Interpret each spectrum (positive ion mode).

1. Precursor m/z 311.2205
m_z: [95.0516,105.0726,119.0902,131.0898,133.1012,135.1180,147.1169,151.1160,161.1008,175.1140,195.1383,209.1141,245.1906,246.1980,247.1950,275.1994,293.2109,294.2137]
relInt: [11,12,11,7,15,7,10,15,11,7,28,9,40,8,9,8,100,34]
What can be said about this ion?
Likely formula C18H30O4 ([M+H]+, ion C18H31O4+). Retention time: 338 s.
Peak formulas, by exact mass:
133.1012: C10H13+
135.1180: C10H15+
147.1169: C11H15+
195.1383: C12H19O2+
245.1906: C17H25O+
293.2109: C18H29O3+

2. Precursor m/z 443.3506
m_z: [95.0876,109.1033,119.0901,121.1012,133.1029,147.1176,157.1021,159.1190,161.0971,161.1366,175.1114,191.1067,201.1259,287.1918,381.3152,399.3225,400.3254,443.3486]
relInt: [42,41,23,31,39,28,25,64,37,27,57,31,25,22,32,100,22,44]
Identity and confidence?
Ion formula probably C29H47O3+. This ion alone may not settle the call. Retention time: 341 s.

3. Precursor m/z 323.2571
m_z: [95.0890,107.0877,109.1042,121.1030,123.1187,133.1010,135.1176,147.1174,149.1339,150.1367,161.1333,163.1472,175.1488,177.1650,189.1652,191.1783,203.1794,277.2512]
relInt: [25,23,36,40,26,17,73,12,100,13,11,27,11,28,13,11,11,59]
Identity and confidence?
Likely formula C20H34O3 ([M+H]+, ion C20H35O3+). This scan alone may not settle the call. Retention time: 345 s.
Ranked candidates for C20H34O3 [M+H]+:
Imbricatolic Acid, C=C1CCC2C(C)(C(=O)O)CCCC2(C)C1CCC(C)CCO: 0.37
C=C1CCC2C(C)(C(=O)O)CCCC2(C)C1CC(O)C(C)CC: 0.03
other: 0.60
Peak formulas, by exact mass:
133.1010: C10H13+
135.1176: C10H15+
147.1174: C11H15+
149.1339: C11H17+
161.1333: C12H17+
175.1488: C13H19+
177.1650: C13H21+
189.1652: C14H21+
203.1794: C15H23+

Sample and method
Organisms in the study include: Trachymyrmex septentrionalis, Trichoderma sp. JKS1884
Instrument: maXis
Study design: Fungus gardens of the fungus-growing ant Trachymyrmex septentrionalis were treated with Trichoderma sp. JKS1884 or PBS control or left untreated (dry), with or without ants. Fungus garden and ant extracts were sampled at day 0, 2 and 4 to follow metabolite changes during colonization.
Extract: dichloromethane:methanol 2:1
Material: fungus garden
Treatment: PBS control
Time: day 0
Title: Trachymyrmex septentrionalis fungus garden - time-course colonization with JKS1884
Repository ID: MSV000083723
